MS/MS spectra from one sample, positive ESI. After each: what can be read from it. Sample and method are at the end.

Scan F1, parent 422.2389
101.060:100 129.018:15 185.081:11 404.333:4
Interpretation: Fragments with one fitting formula: 129.018 C5H5O4+, 101.060 C5H9O2+. Formula: undetermined. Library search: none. Eluted at 10.0 min.

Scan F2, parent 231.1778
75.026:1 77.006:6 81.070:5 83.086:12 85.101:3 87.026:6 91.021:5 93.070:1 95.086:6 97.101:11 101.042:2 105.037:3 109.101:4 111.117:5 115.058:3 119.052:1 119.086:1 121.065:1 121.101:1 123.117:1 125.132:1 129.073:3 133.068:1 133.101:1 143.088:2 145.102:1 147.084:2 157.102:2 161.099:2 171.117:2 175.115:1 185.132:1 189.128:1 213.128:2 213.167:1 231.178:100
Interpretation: Fragments with one fitting formula: 125.132 C9H17+, 111.117 C8H15+, 97.101 C7H13+, 85.101 C6H13+, 83.086 C6H11+. Formula: undetermined. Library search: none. Eluted at 9.9 min.

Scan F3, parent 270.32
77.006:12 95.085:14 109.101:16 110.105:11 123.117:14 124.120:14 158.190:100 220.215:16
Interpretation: Formula: undetermined. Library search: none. Eluted at 9.9 min.

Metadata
Study organism: Coral reef
Study design: Exudates released by coral reef primary producers (two corals and three algal types) from Mo'orea were profiled by untargeted LC-MS/MS in incubation experiments. The design compares producer incubations with control seawater aquaria, in day and night incubations.
Setting: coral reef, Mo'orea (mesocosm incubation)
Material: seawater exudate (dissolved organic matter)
Dataset: IIN - Coral Reef Metabolites Moorea
